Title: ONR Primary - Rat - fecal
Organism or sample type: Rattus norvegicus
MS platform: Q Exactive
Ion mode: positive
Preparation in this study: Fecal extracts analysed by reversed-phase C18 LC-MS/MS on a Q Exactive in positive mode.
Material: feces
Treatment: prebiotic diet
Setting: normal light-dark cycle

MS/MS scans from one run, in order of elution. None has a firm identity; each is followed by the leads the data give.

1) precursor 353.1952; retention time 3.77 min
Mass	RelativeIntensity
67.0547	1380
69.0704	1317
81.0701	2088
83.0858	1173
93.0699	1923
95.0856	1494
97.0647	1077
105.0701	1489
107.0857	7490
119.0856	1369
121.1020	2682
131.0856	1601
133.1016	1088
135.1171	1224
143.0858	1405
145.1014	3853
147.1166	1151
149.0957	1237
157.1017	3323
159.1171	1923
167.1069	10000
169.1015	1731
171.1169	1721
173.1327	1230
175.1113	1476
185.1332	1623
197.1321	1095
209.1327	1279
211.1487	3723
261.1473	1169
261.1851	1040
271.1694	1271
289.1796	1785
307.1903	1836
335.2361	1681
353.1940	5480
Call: The ion is C19H29O6+. A better scan would help confirm this.
Fragment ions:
  67.0547 C5H7+
  69.0704 C5H9+
  81.0701 C6H9+
  83.0858 C6H11+
  93.0699 C7H9+
  95.0856 C7H11+
  97.0647 C6H9O+
  105.0701 C8H9+
  107.0857 C8H11+
  119.0856 C9H11+
  121.1020 C9H13+
  131.0856 C10H11+
  133.1016 C10H13+
  135.1171 C10H15+
  143.0858 C11H11+
  145.1014 C11H13+
  147.1166 C11H15+
  149.0957 C10H13O+
  157.1017 C12H13+ loss of C7H16O6
  159.1171 C12H15+ loss of C7H14O6
  167.1069 C10H15O2+ loss of C9H14O4
  169.1015 C13H13+ loss of C6H16O6
  171.1169 C13H15+ loss of C6H14O6
  173.1327 C13H17+ loss of C6H12O6
  175.1113 C12H15O+ loss of C7H14O5
  185.1332 C14H17+ loss of C5H12O6
  209.1327 C16H17+ loss of C3H12O6
  211.1487 C16H19+ loss of C3H10O6
  261.1851 C17H25O2+ loss of C2H4O4
  271.1694 C18H23O2+ loss of CH6O4
  289.1796 C18H25O3+ loss of CH2O2 + H2O
  307.1903 C18H27O4+ loss of CH2O2
  353.1940 C19H29O6+ (precursor)

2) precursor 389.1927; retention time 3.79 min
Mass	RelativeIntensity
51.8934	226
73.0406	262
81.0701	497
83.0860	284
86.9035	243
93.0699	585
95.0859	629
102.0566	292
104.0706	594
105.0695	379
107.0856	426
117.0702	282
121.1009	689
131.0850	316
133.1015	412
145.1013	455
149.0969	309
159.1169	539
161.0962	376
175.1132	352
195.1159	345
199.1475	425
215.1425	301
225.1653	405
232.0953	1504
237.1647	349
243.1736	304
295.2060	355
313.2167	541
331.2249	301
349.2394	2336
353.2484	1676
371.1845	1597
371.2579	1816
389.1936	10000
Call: Ion formula probably C20H30NaO6+.
Fragment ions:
  81.0701 C6H9+
  83.0860 C6H11+
  93.0699 C7H9+
  95.0859 C7H11+
  105.0695 C8H9+
  107.0856 C8H11+
  117.0702 C9H9+
  121.1009 C9H13+
  131.0850 C10H11+
  133.1015 C10H13+
  145.1013 C11H13+
  149.0969 C10H13O+
  159.1169 C12H15+
  161.0962 C11H13O+
  199.1475 C15H19+ loss of C5H11NaO6
  215.1425 C15H19O+ loss of C5H11NaO5
  237.1647 C18H21+ loss of C2H9NaO6
  371.1845 C20H28NaO5+ loss of H2O
  389.1936 C20H30NaO6+ (precursor)

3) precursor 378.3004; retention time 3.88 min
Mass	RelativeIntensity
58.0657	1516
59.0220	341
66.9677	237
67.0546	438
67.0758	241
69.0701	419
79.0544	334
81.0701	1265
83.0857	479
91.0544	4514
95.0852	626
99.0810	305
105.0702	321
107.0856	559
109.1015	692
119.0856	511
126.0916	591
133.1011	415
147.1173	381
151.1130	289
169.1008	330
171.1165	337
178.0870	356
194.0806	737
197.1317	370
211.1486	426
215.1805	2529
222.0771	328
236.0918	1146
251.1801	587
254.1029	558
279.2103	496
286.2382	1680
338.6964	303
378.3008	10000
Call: The ion is C23H40NO3+. A better scan would help confirm this.
Fragment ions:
  58.0657 C3H8N+
  67.0546 C5H7+
  69.0701 C5H9+
  79.0544 C6H7+
  81.0701 C6H9+
  83.0857 C6H11+
  91.0544 C7H7+
  95.0852 C7H11+
  99.0810 C6H11O+
  105.0702 C8H9+
  107.0856 C8H11+
  109.1015 C8H13+
  119.0856 C9H11+
  126.0916 C7H12NO+
  133.1011 C10H13+
  147.1173 C11H15+
  169.1008 C13H13+
  171.1165 C13H15+
  178.0870 C10H12NO2+
  194.0806 C10H12NO3+ loss of C13H28
  215.1805 C16H23+ loss of C7H17NO3
  279.2103 C21H27+ loss of C2H13NO3
  286.2382 C16H32NO3+ loss of C7H8
  378.3008 C23H40NO3+ (precursor)

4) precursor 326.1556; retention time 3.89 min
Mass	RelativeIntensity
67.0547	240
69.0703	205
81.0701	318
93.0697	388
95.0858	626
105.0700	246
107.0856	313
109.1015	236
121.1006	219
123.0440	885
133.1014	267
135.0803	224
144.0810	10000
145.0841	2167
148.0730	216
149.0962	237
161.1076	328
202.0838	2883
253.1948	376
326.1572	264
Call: By mass alone: 144.0810 C10H10N+, 123.0440 C7H7O2+, 95.0858 C7H11+. Candidate ion formulas, none certain: C11H24N3O8+ 0.36. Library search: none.

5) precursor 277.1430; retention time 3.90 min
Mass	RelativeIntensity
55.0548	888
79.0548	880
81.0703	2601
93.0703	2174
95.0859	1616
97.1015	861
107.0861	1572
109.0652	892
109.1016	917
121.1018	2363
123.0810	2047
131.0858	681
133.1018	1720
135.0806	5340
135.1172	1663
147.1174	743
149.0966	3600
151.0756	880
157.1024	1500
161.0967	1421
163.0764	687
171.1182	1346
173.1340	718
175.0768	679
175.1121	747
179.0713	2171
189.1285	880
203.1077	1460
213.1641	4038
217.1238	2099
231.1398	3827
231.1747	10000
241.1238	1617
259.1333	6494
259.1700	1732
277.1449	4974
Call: The ion is C16H21O4+.
Candidates, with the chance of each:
  CC(=CCC1=C(C)C(=O)C(C)=C(C)C1=O)CCC(=O)O as [M+H]+, p=10%
  Cc1c(C)c(O)c(C=CC2(C)CCC(=O)O2)c(C)c1O as [M+H]+, p=5%
  Tocopheronic acid, CC1=C(C)C(=O)C(CCC(C)(O)CCC(=O)O)=C(C)C1=O as [M+H-H2O]+, p=4%
  none of these, p=81%
Fragment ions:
  55.0548 C4H7+
  79.0548 C6H7+ loss of C10H14O4
  81.0703 C6H9+ loss of C10H12O4
  93.0703 C7H9+ loss of C9H12O4
  95.0859 C7H11+ loss of C9H10O4
  97.1015 C7H13+ loss of C9H8O4
  107.0861 C8H11+ loss of C8H10O4
  109.0652 C7H9O+ loss of C9H12O3
  109.1016 C8H13+ loss of C8H8O4
  121.1018 C9H13+ loss of C7H8O4
  123.0810 C8H11O+ loss of C8H10O3
  131.0858 C10H11+ loss of C6H10O4
  133.1018 C10H13+ loss of C6H8O4
  135.0806 C9H11O+ loss of C7H10O3
  135.1172 C10H15+ loss of C6H6O4
  147.1174 C11H15+ loss of C5H6O4
  149.0966 C10H13O+ loss of C6H8O3
  151.0756 C9H11O2+ loss of C7H10O2
  157.1024 C12H13+ loss of C4H8O4
  161.0967 C11H13O+ loss of C5H8O3
  163.0764 C10H11O2+ loss of C6H10O2
  175.1121 C12H15O+ loss of C4H6O3
  179.0713 C10H11O3+ loss of C6H10O
  189.1285 C13H17O+ loss of C3H4O3
  203.1077 C13H15O2+ loss of C3H6O2
  259.1333 C16H19O3+ loss of H2O
  277.1449 C16H21O4+ (precursor)

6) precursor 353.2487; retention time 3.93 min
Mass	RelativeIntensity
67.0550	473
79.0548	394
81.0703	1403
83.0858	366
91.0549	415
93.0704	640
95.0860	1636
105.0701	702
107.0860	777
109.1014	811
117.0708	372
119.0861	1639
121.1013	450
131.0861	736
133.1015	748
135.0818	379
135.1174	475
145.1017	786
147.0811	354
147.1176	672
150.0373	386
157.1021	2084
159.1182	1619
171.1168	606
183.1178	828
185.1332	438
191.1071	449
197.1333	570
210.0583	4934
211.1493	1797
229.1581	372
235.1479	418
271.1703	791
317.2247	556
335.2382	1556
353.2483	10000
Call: The ion is C24H33O2+.
Fragment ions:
  67.0550 C5H7+
  79.0548 C6H7+
  81.0703 C6H9+
  83.0858 C6H11+
  91.0549 C7H7+
  93.0704 C7H9+
  95.0860 C7H11+
  105.0701 C8H9+
  107.0860 C8H11+
  109.1014 C8H13+
  117.0708 C9H9+
  119.0861 C9H11+
  121.1013 C9H13+
  131.0861 C10H11+
  133.1015 C10H13+
  135.1174 C10H15+
  145.1017 C11H13+
  147.0811 C10H11O+
  147.1176 C11H15+
  157.1021 C12H13+ loss of C12H20O2
  171.1168 C13H15+ loss of C11H18O2
  183.1178 C14H15+ loss of C10H18O2
  185.1332 C14H17+ loss of C10H16O2
  191.1071 C12H15O2+ loss of C12H18
  197.1333 C15H17+ loss of C9H16O2
  211.1493 C16H19+ loss of C8H14O2
  229.1581 C16H21O+ loss of C8H12O
  235.1479 C18H19+ loss of C6H14O2
  271.1703 C18H23O2+ loss of C6H10
  335.2382 C24H31O+ loss of H2O
  353.2483 C24H33O2+ (precursor)

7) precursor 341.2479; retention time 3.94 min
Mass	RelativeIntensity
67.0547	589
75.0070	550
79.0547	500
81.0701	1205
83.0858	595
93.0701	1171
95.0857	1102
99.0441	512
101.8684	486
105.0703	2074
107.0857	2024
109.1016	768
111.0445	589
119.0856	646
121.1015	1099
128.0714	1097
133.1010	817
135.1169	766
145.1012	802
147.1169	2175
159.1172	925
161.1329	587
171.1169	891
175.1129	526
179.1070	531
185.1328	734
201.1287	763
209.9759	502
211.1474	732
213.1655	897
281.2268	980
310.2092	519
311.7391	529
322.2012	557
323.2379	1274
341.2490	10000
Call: Ion formula probably C23H33O2+.
Candidates, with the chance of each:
  CC(=O)OC1CCC2(C)C(CCC3C4CC=C(C(C)=O)C4(C)CCC32)C1 as [M+H-H2O]+, p=4%
  C#CC1(OC(C)=O)CCC2C3CCC4CC=CCC4(C)C3CCC21C as [M+H]+, p=4%
  CC12CCC3C(CCC4CC(C=C=O)CCC43C)C1CCC2C=C=O as [M+H]+, p=4%
  none of these, p=88%
Fragment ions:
  67.0547 C5H7+
  79.0547 C6H7+
  81.0701 C6H9+
  83.0858 C6H11+
  93.0701 C7H9+
  95.0857 C7H11+
  99.0441 C5H7O2+
  105.0703 C8H9+
  107.0857 C8H11+
  109.1016 C8H13+
  111.0445 C6H7O2+
  119.0856 C9H11+
  121.1015 C9H13+
  133.1010 C10H13+
  135.1169 C10H15+
  145.1012 C11H13+ loss of C12H20O2
  147.1169 C11H15+ loss of C12H18O2
  159.1172 C12H15+ loss of C11H18O2
  161.1329 C12H17+ loss of C11H16O2
  171.1169 C13H15+ loss of C10H18O2
  175.1129 C12H15O+ loss of C11H18O
  179.1070 C11H15O2+ loss of C12H18
  185.1328 C14H17+ loss of C9H16O2
  211.1474 C16H19+ loss of C7H14O2
  281.2268 C21H29+ loss of C2H4O2
  323.2379 C23H31O+ loss of H2O
  341.2490 C23H33O2+ (precursor)

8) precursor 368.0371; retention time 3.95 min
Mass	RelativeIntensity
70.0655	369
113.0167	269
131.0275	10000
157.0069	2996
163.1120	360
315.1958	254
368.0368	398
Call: [M+H]+ of C14H13N3O5S2, probably 5'-hydroxymethyl-5'-desmethylmeloxicam, CN1C(C(=O)Nc2ncc(CO)s2)=C(O)c2ccccc2S1(=O)=O. Likely class: Benzothiazines.
Candidates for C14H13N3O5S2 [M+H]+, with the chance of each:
  5'-hydroxymethyl-5'-desmethylmeloxicam, CN1C(C(=O)Nc2ncc(CO)s2)=C(O)c2ccccc2S1(=O)=O, p=70%
  Cc1cnc(N(O)C(=O)C2=C(O)c3ccccc3S(=O)(=O)N2C)s1, p=4%
  none of these, p=26%
Fragment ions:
  131.0275 C4H7N2OS+ (piece *Nc1ncc(CO)s1)
  157.0069 C5H5N2O2S+ (piece *C(=O)Nc1ncc(CO)s1)
  368.0368 C14H14N3O5S2+ (precursor)

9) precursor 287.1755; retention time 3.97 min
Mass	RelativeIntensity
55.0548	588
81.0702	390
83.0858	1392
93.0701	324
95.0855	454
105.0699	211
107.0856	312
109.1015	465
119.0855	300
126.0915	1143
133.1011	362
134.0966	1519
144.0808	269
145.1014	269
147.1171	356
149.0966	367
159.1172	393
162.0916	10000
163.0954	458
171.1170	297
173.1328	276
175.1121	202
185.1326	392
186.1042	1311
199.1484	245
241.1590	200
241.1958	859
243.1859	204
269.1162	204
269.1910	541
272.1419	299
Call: Ion formula probably C17H23N2O2+. Another ion of the same compound would help confirm this.
Fragment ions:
  55.0548 C4H7+
  83.0858 C6H11+
  95.0855 C7H11+ loss of C10H12N2O2
  109.1015 C8H13+ loss of C9H10N2O2
  126.0915 C7H12NO+ loss of C10H11NO
  134.0966 C9H12N+ loss of C8H11NO2
  162.0916 C10H12NO+ loss of C7H11NO
  186.1042 C13H14O+•

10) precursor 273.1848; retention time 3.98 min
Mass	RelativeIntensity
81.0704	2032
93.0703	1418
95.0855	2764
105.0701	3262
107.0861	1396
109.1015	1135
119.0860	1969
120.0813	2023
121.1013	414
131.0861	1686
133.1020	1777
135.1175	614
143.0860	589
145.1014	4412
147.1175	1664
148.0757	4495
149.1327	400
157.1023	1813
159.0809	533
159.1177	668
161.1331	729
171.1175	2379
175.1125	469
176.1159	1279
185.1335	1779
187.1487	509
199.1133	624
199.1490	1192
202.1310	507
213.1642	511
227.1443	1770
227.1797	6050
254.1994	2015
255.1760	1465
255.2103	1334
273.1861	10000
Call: Precursor loses CH2O2 to 227.1797, C2H6O to 227.1443. By mass alone: 171.1175 C13H15+, 161.1331 C12H17+, 159.1177 C12H15+, 149.1327 C11H17+, 147.1175 C11H15+, 145.1014 C11H13+, 143.0860 C11H11+, 135.1175 C10H15+, 133.1020 C10H13+, 131.0861 C10H11+, 121.1013 C9H13+, 119.0860 C9H11+, 109.1015 C8H13+, 107.0861 C8H11+, 105.0701 C8H9+, 95.0855 C7H11+, 93.0703 C7H9+, 81.0704 C6H9+. No confident formula. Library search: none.

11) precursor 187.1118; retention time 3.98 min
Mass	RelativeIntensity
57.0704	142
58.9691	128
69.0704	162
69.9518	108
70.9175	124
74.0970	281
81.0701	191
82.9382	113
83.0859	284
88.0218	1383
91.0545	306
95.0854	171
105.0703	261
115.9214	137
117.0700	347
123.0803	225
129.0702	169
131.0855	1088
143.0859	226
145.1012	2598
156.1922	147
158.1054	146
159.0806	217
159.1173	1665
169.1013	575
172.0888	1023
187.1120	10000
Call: Ion formula probably C13H15O+.
Fragment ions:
  57.0704 C4H9+ loss of C9H6O
  69.0704 C5H9+ loss of C8H6O
  81.0701 C6H9+ loss of C7H6O
  83.0859 C6H11+ loss of C7H4O
  91.0545 C7H7+ loss of C6H8O
  95.0854 C7H11+ loss of C6H4O
  105.0703 C8H9+ loss of C5H6O
  117.0700 C9H9+ loss of C4H6O
  123.0803 C8H11O+ loss of C5H4
  129.0702 C10H9+ loss of C3H6O
  131.0855 C10H11+ loss of C3H4O
  143.0859 C11H11+ loss of C2H4O
  145.1012 C11H13+ loss of C2H2O
  159.0806 C11H11O+ loss of C2H4
  159.1173 C12H15+ loss of CO
  169.1013 C13H13+ loss of H2O
  172.0888 C12H12O+•
  187.1120 C13H15O+ (precursor)

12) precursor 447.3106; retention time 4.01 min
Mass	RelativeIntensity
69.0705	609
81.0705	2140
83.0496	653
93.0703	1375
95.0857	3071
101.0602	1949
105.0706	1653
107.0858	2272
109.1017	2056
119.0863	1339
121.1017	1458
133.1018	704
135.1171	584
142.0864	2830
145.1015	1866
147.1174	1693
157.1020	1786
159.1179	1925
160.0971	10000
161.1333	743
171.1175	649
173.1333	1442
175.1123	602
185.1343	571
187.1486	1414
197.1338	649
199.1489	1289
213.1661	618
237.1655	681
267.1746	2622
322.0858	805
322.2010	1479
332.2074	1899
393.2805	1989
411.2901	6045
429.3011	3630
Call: The ion is C27H43O5+.
Fragment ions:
  69.0705 C5H9+
  81.0705 C6H9+
  83.0496 C5H7O+
  93.0703 C7H9+
  95.0857 C7H11+
  101.0602 C5H9O2+
  105.0706 C8H9+
  107.0858 C8H11+
  109.1017 C8H13+
  119.0863 C9H11+
  121.1017 C9H13+
  133.1018 C10H13+
  135.1171 C10H15+
  145.1015 C11H13+
  147.1174 C11H15+
  157.1020 C12H13+
  159.1179 C12H15+
  161.1333 C12H17+
  171.1175 C13H15+
  173.1333 C13H17+
  175.1123 C12H15O+
  187.1486 C14H19+
  199.1489 C15H19+
  393.2805 C27H37O2+ loss of 3 H2O
  411.2901 C27H39O3+ loss of 2 H2O
  429.3011 C27H41O4+ loss of H2O

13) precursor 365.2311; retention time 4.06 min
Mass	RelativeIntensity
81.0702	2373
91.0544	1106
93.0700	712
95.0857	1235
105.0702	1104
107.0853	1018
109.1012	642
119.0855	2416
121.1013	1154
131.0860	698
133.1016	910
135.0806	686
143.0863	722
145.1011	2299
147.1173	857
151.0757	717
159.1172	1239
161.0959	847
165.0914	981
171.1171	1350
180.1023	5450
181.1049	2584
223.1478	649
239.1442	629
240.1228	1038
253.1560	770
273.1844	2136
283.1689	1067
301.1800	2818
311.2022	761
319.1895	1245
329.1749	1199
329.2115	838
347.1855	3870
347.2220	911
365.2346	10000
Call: Ion formula probably C21H33O5+.
Candidates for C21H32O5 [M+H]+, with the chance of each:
  Tetrahydrocortisone, CC12CCC(O)CC1CCC1C2C(=O)CC2(C)C1CCC2(O)C(=O)CO, p=7%
  5beta-dihydrocortisol, CC12CCC(=O)CC1CCC1C2C(O)CC2(C)C1CCC2(O)C(=O)CO, p=4%
  none of these, p=89%
Fragment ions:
  81.0702 C6H9+
  91.0544 C7H7+
  93.0700 C7H9+
  95.0857 C7H11+
  105.0702 C8H9+
  107.0853 C8H11+
  109.1012 C8H13+
  119.0855 C9H11+
  121.1013 C9H13+
  131.0860 C10H11+
  133.1016 C10H13+
  135.0806 C9H11O+
  143.0863 C11H11+
  145.1011 C11H13+
  147.1173 C11H15+
  151.0757 C9H11O2+
  159.1172 C12H15+
  161.0959 C11H13O+
  165.0914 C10H13O2+
  171.1171 C13H15+ loss of C8H18O5
  273.1844 C18H25O2+ loss of C3H8O3
  283.1689 C19H23O2+ loss of C2H10O3
  301.1800 C19H25O3+ loss of C2H8O2
  311.2022 C21H27O2+ loss of 3 H2O
  329.2115 C21H29O3+ loss of 2 H2O
  347.2220 C21H31O4+ loss of H2O
  365.2346 C21H33O5+ (precursor)

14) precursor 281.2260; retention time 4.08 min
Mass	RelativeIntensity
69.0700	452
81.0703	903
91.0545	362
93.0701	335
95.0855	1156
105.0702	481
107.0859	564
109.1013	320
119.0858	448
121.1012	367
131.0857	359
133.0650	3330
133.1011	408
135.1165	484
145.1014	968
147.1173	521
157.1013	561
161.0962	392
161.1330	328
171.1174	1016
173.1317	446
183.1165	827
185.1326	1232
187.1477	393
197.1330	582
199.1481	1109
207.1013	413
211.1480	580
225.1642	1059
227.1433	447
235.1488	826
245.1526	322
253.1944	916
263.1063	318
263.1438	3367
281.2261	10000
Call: Ion formula probably C21H29+. A better scan would help confirm this.
Fragment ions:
  69.0700 C5H9+
  81.0703 C6H9+
  91.0545 C7H7+ loss of C14H22
  93.0701 C7H9+ loss of C14H20
  95.0855 C7H11+ loss of C14H18
  105.0702 C8H9+ loss of C13H20
  107.0859 C8H11+ loss of C13H18
  109.1013 C8H13+ loss of C13H16
  119.0858 C9H11+ loss of C12H18
  121.1012 C9H13+ loss of C12H16
  131.0857 C10H11+ loss of C11H18
  133.1011 C10H13+ loss of C11H16
  135.1165 C10H15+ loss of C11H14
  145.1014 C11H13+ loss of C10H16
  147.1173 C11H15+ loss of C10H14
  157.1013 C12H13+ loss of C9H16
  161.1330 C12H17+ loss of C9H12
  171.1174 C13H15+ loss of C8H14
  183.1165 C14H15+ loss of C7H14
  185.1326 C14H17+ loss of C7H12
  187.1477 C14H19+ loss of C7H10
  197.1330 C15H17+ loss of C6H12
  199.1481 C15H19+ loss of C6H10
  211.1480 C16H19+ loss of C5H10
  225.1642 C17H21+ loss of C4H8
  253.1944 C19H25+ loss of C2H4
  281.2261 C21H29+ (precursor)

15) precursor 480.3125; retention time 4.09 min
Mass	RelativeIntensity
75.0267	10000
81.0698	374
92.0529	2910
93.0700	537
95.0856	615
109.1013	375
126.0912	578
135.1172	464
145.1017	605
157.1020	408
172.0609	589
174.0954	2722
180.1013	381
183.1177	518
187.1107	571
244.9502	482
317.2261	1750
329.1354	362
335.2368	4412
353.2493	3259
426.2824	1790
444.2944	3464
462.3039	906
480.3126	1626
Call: [M+H]+ of C27H45NO4S; a weak lead is CSCCNC(=O)CCC(C)C1CCC2C3C(=O)CC4CC(O)CCC4(C)C3CC(O)C12C or something close to it. Likely class: Steroids and steroid derivatives.
Candidates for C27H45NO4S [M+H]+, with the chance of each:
  CSCCNC(=O)CCC(C)C1CCC2C3C(=O)CC4CC(O)CCC4(C)C3CC(O)C12C, p=32%
  none of these, p=68%
Fragment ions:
  75.0267 C3H7S+
  92.0529 C3H10NS+
  93.0700 C7H9+
  95.0856 C7H11+
  126.0912 C7H12NO+
  135.1172 C10H15+
  145.1017 C11H13+
  157.1020 C12H13+
  172.0609 C7H10NO4+
  174.0954 C8H16NOS+
  183.1177 C14H15+
  317.2261 C24H29+ loss of C3H17NO4S
  335.2368 C24H31O+ loss of C3H15NO3S
  353.2493 C24H33O2+ loss of C3H13NO2S
  426.2824 C27H40NOS+ loss of 3 H2O
  444.2944 C27H42NO2S+ loss of 2 H2O
  462.3039 C27H44NO3S+ loss of H2O
  480.3126 C27H46NO4S+ (precursor)

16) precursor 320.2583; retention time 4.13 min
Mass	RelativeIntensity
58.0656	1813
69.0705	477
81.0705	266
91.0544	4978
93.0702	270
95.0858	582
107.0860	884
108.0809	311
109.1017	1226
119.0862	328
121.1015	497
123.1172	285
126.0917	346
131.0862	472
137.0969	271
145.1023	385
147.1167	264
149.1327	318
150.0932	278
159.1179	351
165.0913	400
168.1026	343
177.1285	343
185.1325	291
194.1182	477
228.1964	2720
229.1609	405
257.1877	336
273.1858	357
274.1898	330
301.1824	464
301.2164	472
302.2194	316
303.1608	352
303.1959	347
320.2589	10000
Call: Ion C20H34NO2+, likely [M]+ of C20H34NO2; structure open.
Candidates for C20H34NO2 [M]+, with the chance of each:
  C[N+](C)(CCCCCCCCCCC(=O)O)Cc1ccccc1 (in silico), p=17%
  none of these, p=83%
Fragment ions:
  58.0656 C3H8N+
  69.0705 C5H9+
  81.0705 C6H9+
  91.0544 C7H7+
  93.0702 C7H9+
  95.0858 C7H11+
  107.0860 C8H11+
  108.0809 C7H10N+
  109.1017 C8H13+
  119.0862 C9H11+
  121.1015 C9H13+ loss of C11H21NO2
  123.1172 C9H15+ loss of C11H19NO2
  126.0917 C7H12NO+ loss of C13H22O
  131.0862 C10H11+ loss of C10H23NO2
  137.0969 C9H13O+ loss of C11H21NO
  145.1023 C11H13+ loss of C9H21NO2
  147.1167 C11H15+ loss of C9H19NO2
  149.1327 C11H17+ loss of C9H17NO2
  159.1179 C12H15+ loss of C8H19NO2
  165.0913 C10H13O2+ loss of C10H21N
  168.1026 C9H14NO2+ loss of C11H20
  177.1285 C12H17O+ loss of C8H17NO
  194.1182 C11H16NO2+ loss of C9H18
  228.1964 C13H26NO2+ loss of C7H8
  320.2589 C20H34NO2+ (precursor)
